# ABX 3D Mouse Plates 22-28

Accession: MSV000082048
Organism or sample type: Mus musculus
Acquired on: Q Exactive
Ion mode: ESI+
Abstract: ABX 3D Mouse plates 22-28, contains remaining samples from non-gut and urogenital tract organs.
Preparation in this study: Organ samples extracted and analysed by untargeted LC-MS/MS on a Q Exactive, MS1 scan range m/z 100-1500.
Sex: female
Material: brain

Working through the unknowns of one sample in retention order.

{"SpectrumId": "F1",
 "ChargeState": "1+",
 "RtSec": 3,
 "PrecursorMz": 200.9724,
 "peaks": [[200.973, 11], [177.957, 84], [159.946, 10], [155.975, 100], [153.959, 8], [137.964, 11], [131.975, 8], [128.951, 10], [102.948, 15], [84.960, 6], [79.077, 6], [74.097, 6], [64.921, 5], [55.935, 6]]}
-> Reads as inorganic or metal-containing ion.

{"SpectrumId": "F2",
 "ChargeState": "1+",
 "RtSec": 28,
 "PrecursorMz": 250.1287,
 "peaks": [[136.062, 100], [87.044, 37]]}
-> Ion formula probably C10H20NO6+. This ion alone may not settle the call. Some main peaks are unassigned, so the spectrum may be mixed.

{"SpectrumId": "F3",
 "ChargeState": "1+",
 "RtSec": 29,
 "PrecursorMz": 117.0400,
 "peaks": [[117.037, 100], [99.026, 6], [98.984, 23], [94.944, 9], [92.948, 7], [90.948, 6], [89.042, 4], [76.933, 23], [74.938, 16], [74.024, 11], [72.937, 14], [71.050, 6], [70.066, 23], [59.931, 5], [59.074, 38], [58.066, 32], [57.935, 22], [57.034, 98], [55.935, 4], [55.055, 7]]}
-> By mass alone: 74.024 C2H4NO2+. Formula: undetermined. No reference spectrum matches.

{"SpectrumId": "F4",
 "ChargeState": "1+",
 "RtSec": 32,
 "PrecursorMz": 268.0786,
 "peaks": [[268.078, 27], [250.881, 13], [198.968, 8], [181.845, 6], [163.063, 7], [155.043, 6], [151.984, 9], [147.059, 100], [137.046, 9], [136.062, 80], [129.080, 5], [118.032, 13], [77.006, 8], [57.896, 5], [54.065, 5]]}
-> C8H18N3O3S2+; most likely C8H17N3O3S2 as [M+H]+. No structure assigned. A better scan would help confirm this.
Candidates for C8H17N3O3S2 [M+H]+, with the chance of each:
NCCC(=O)NCCSSCC(N)C(=O)O (in silico) 17%
not listed 83%
Peaks:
77.006 C2H5OS+
118.032 C4H8NOS+
137.046 C5H13S2+
147.059 C5H11N2OS+
151.984 C3H6NO2S2+
268.078 C8H18N3O3S2+ (precursor)

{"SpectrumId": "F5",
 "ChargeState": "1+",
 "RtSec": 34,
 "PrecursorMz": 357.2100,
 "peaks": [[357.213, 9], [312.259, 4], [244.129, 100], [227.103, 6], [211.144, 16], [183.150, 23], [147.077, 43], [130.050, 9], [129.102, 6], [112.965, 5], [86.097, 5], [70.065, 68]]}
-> By mass alone: 147.077 C5H11N2O3+, 130.050 C5H8NO3+, 129.102 C6H13N2O+, 86.097 C5H12N+, 70.065 C4H8N+. Possible markers: 70.065 (proline immonium). Formula: undetermined. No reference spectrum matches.

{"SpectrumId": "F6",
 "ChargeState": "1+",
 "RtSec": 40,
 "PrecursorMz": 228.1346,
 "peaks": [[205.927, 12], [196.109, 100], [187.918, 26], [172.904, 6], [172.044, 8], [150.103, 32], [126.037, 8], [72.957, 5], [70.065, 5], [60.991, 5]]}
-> Ion formula probably C10H18N3O3+. This ion alone may not settle the call.
Peaks:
60.991 CHO3+
70.065 C4H8N+
150.103 C8H12N3+ (loss of C2H6O3)
196.109 C9H14N3O2+ (loss of CH4O)

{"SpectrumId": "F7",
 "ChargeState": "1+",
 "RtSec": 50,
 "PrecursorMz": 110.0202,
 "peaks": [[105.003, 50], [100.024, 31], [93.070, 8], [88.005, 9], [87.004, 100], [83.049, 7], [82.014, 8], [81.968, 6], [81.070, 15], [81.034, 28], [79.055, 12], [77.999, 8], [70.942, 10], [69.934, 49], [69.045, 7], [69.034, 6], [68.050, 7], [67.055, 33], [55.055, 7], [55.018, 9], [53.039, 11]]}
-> By mass alone: 55.018 C3H3O+. Formula: undetermined. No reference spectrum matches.

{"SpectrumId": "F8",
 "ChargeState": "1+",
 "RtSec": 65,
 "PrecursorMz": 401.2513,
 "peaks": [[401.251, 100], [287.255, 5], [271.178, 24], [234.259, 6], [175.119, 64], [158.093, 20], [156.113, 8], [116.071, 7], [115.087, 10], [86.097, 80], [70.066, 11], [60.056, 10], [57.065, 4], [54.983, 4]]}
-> Ion formula probably C17H33N6O5+.
Peaks:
70.066 C4H8N+
86.097 C5H12N+
115.087 C5H11N2O+
116.071 C5H10NO2+
156.113 C7H14N3O+
158.093 C6H12N3O2+
175.119 C6H15N4O2+
271.178 C12H23N4O3+
287.255 C13H31N6O+
401.251 C17H33N6O5+ (precursor)

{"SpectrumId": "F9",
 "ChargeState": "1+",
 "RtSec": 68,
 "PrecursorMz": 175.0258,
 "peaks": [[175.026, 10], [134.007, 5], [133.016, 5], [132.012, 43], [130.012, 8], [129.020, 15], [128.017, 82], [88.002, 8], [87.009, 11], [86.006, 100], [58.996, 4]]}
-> C6H8NO3S+; most likely C6H7NO3S as [M+H]+. No structure assigned. What was isolated is the M+1 isotope of that ion.

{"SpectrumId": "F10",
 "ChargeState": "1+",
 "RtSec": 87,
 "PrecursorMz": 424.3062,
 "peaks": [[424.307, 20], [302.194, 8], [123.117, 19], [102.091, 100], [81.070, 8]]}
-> C24H42NO5+; most likely C24H41NO5 as [M+H]+. No structure assigned.
Peaks:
81.070 C6H9+
102.091 C5H12NO+
123.117 C9H15+
424.307 C24H42NO5+ (precursor)

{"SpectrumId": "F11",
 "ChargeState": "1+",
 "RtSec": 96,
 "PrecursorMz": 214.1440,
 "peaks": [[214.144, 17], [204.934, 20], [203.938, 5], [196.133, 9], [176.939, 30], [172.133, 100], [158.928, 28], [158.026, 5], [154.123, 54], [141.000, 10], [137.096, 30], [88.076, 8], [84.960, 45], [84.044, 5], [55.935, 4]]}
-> C11H20NO3+; most likely C11H19NO3 as [M+H]+. No structure assigned.
Peaks:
84.044 C4H6NO+
88.076 C4H10NO+
137.096 C9H13O+ (loss of C2H7NO2)
154.123 C9H16NO+ (loss of C2H4O2)
172.133 C9H18NO2+ (loss of C2H2O)
196.133 C11H18NO2+ (loss of H2O)
214.144 C11H20NO3+ (precursor)

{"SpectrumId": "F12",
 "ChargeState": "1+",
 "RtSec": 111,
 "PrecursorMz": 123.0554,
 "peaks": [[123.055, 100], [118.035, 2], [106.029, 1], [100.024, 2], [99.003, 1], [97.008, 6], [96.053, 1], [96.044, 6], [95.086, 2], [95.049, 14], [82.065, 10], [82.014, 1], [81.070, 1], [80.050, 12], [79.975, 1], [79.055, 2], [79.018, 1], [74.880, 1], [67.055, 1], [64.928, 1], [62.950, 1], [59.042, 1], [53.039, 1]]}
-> [M+H]+ of C6H6N2O, probably Nicotinamide, NC(=O)c1cccnc1.

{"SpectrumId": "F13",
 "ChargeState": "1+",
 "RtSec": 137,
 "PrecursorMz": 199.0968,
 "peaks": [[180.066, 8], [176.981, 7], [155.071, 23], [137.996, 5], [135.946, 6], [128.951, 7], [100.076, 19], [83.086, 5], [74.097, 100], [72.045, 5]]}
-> Ion formula probably C10H15O4+. This ion alone may not settle the call. Some main peaks are unassigned, so the spectrum may be mixed.

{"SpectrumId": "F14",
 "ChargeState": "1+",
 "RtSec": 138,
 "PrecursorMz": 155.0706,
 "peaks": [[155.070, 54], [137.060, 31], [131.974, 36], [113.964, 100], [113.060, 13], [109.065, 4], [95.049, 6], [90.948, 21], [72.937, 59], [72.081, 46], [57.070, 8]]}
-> The ion is C8H11O3+. Some main peaks are unassigned, so the spectrum may be mixed.

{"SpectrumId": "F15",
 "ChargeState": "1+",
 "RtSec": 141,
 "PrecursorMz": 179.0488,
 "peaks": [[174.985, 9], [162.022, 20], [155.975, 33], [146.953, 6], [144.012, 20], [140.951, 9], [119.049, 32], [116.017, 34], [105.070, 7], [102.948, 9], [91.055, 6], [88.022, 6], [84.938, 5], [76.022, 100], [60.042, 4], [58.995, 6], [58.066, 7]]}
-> [M+H]+ of C5H10N2O3S; a weak lead is Cys-gly, NC(CS)C(=O)NCC(=O)O or something close to it.
Candidates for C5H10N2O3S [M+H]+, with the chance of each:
Cys-gly, NC(CS)C(=O)NCC(=O)O 51%
not listed 49%
Peaks:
58.066 C3H8N+
58.995 C2H3S+
76.022 C2H6NS+
88.022 C3H6NS+ (loss of C2H5NO3)
116.017 C4H6NOS+ (loss of CH5NO2)
144.012 C5H6NO2S+ (loss of H2O + NH3)
162.022 C5H8NO3S+ (loss of NH3)

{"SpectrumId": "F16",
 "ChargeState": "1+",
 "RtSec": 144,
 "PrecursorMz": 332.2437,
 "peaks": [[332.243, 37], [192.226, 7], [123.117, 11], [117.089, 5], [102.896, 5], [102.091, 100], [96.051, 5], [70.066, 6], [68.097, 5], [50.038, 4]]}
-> By mass alone: 123.117 C9H15+, 102.091 C5H12NO+. Tentative formulas, best first: C17H34NO5+ (45% of fragment height). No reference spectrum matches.

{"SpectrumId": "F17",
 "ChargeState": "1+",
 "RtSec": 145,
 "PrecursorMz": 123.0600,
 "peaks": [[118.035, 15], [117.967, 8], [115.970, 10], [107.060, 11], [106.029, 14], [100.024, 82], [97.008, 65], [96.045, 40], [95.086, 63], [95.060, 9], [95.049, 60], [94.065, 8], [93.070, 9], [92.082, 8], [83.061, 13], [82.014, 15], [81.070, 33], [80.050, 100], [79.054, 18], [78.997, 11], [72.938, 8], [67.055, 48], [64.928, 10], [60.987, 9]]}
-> Formula: undetermined. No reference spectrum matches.

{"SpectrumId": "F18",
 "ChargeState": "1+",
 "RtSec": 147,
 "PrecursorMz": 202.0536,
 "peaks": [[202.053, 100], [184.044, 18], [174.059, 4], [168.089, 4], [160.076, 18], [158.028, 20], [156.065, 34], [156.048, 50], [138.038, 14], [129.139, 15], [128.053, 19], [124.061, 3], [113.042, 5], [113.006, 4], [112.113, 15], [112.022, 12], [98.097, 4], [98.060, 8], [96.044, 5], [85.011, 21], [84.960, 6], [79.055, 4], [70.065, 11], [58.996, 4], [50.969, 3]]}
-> Ion formula probably C8H12NO3S+. The call may need more than this one scan.
Peaks:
58.996 C2H3S+
70.065 C4H8N+
79.055 C6H7+
85.011 C4H5S+
96.044 C5H6NO+
98.060 C5H8NO+
98.097 C6H12N+
112.022 C5H6NS+ (loss of C3H6O3)
113.006 C5H5OS+ (loss of C3H7NO2)
113.042 C6H9S+ (loss of C2H3NO3)
128.053 C6H10NS+ (loss of C2H2O3)
138.038 C7H8NS+ (loss of CH2O2 + H2O)
156.048 C7H10NOS+ (loss of CH2O2)
156.065 C7H10NO3+ (loss of CH2S)
158.028 C6H8NO2S+ (loss of C2H4O)
174.059 C7H12NO2S+ (loss of CO)
184.044 C8H10NO2S+ (loss of H2O)
202.053 C8H12NO3S+ (precursor)

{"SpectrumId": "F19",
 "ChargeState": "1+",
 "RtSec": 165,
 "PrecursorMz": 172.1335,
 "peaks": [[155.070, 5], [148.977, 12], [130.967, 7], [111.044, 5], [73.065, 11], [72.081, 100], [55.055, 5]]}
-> Ion formula probably C9H18NO2+.
Peaks:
55.055 C4H7+
72.081 C4H10N+
73.065 C4H9O+ (loss of C5H9NO)
